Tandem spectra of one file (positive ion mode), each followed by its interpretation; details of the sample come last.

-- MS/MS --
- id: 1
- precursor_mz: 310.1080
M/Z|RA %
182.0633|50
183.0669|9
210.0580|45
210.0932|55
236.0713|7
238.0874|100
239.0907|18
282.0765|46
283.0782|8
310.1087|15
Tentative composition C18H16NO4+. This scan alone may not settle the call. Retention 3.5 min.

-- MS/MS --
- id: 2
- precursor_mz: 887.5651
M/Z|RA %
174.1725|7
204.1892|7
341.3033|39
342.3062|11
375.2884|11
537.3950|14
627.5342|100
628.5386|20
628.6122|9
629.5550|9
Ion C47H84O13P+, likely [M+H]+ of C47H83O13P; structure open. Likely class: Glycerophospholipids. Retention 8.6 min.
Fragment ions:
- 627.5342 = C41H71O4+
- 375.2884 = C24H39O3+

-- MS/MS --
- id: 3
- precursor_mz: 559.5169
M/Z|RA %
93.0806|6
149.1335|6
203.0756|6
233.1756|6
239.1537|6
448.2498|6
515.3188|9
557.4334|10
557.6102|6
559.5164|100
Tentative composition C34H68N2NaO2+. Another ion of the same compound would help confirm this. Retention 10.7 min.

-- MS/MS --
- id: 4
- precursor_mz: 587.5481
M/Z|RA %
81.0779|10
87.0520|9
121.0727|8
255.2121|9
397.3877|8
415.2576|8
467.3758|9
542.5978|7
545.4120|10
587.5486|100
Tentative composition C36H72N2NaO2+. Another ion of the same compound would help confirm this. Retention 10.7 min.

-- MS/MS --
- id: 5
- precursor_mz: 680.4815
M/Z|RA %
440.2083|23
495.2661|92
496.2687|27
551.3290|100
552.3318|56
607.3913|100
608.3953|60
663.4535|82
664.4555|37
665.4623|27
Likely Tris(2,4-di-tert-butylphenyl)phosphate, CC(C)(C)c1ccc(OP(=O)(Oc2ccc(C(C)(C)C)cc2C(C)(C)C)Oc2ccc(C(C)(C)C)cc2C(C)(C)C)c(C(C)(C)C)c1 (C42H63O4P, [M+NH4]+). Likely class: Organic phosphoric acids and derivatives. This scan alone may not settle the call. Retention 9.9 min.
Ranked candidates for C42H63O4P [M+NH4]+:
- Tris(2,4-di-tert-butylphenyl)phosphate, CC(C)(C)c1ccc(OP(=O)(Oc2ccc(C(C)(C)C)cc2C(C)(C)C)Oc2ccc(C(C)(C)C)cc2C(C)(C)C)c(C(C)(C)C)c1 0.75
- not listed 0.25
Fragment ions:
- 663.4535 = C42H64O4P+ (loss of NH3)
- 607.3913 = C38H56O4P+ (loss of C4H11N)
- 551.3290 = C34H48O4P+
- 495.2661 = C30H40O4P+

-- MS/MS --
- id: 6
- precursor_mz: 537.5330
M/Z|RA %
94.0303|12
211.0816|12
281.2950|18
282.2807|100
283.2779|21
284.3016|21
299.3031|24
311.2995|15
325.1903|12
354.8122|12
Tentative composition C34H69N2O2+. This scan alone may not settle the call. Retention 10.7 min.

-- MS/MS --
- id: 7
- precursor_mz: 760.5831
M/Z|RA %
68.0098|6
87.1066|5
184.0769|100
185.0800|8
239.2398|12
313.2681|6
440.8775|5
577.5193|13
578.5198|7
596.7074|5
Composition C42H83NO8P+; not identified further. Retention 6.2 min.

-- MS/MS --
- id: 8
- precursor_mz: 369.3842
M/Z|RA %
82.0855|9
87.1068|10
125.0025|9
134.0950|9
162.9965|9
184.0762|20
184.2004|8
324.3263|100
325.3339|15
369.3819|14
Ion C23H49N2O+, likely [M+H]+ of C23H48N2O; structure open. Retention 8.2 min.
Ranked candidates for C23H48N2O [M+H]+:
- Stearamidopropyl dimethylamine, CCCCCCCCCCCCCCCCCC(=O)NCCCN(C)C 0.46
- N-[3-(dimethylamino)propyl]-16-methylheptadecanamide, CC(C)CCCCCCCCCCCCCCC(=O)NCCCN(C)C 0.11
- N-[1-(dimethylamino)propan-2-yl]octadecanamide, CCCCCCCCCCCCCCCCCC(=O)NC(C)CN(C)C 0.06
- not listed 0.37
Fragment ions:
- 369.3819 = C23H49N2O+ precursor
- 324.3263 = C21H42NO+ (loss of C2H7N)

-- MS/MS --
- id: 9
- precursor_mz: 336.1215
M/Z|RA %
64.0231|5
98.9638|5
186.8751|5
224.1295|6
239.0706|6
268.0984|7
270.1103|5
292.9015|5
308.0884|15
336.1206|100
Composition C18H19NNaO4+; not identified further. This scan alone may not settle the call. Retention 6.0 min.

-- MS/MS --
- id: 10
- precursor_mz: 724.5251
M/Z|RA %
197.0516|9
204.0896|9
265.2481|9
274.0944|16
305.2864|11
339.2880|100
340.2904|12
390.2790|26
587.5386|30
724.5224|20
Tentative composition C41H75NO7P+. Retention 7.6 min.
Fragment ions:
- 724.5224 = C41H75NO7P+ precursor
- 587.5386 = C39H71O3+
- 390.2790 = C27H36NO+
- 339.2880 = C21H39O3+

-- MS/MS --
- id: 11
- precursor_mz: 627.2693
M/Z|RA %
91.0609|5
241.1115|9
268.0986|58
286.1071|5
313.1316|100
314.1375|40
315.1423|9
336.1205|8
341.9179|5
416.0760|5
Tentative composition C36H39N2O8+. Retention 6.1 min.
Ranked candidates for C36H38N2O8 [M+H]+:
- CCOC(=O)C(C1=NCCCCC1)=C(O)c1ccccc1C(=O)N1CCCCC=C1C(C(=O)OCC)=C1OC(=O)c2ccccc21 0.15
- CCOC(=O)C(C1=CCCCCN1C(=O)c1ccccc1C(=O)C(C(=O)OCC)C1=NCCCCC1)=C1OC(=O)c2ccccc21 0.11
- not listed 0.74
Fragment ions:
- 416.0760 = C23H14NO7+
- 313.1316 = C18H19NO4+•
- 286.1071 = C16H16NO4+
- 268.0986 = C19H12N2+•

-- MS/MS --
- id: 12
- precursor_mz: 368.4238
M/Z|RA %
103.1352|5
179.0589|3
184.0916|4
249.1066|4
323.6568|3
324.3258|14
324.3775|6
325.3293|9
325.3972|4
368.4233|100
Tentative composition C25H54N+. This scan alone may not settle the call. Retention 12.6 min.

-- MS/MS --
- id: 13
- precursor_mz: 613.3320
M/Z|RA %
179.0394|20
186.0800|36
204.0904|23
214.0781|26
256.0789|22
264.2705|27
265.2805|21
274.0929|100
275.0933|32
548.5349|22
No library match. No formula scored well. Retention 7.8 min.

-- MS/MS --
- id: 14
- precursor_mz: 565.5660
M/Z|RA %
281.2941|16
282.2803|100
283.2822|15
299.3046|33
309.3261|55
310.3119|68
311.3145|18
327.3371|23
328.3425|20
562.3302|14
Tentative composition C36H73N2O2+. Retention 10.9 min.
Ranked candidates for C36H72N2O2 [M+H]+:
- N-[2-(hexadecanoylamino)ethyl]octadecanamide, CCCCCCCCCCCCCCCCCC(=O)NCCNC(=O)CCCCCCCCCCCCCCC 0.30
- N-[4-(hexadecanoylamino)butyl]hexadecanamide, CCCCCCCCCCCCCCCC(=O)NCCCCNC(=O)CCCCCCCCCCCCCCC 0.09
- not listed 0.61
Fragment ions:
- 327.3371 = C20H43N2O+
- 310.3119 = C20H40NO+
- 309.3261 = C20H41N2+
- 299.3046 = C18H39N2O+
- 282.2803 = C18H36NO+
- 281.2941 = C18H37N2+

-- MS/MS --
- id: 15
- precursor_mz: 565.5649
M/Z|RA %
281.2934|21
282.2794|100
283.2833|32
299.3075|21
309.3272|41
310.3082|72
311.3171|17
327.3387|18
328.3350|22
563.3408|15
Tentative composition C36H73N2O2+. Retention 10.9 min.

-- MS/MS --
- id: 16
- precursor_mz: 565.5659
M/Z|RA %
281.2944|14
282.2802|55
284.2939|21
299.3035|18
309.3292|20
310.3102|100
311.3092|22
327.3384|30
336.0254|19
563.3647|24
Tentative composition C36H73N2O2+. Retention 10.7 min.

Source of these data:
MS platform: maXis
Method: C18 reverse phase, ESI positive, maXis impact HD
Run type: pooled QC
Title: GF vs. SPF Mouse Duodenum
Tags: duodenum, bile acid, mice
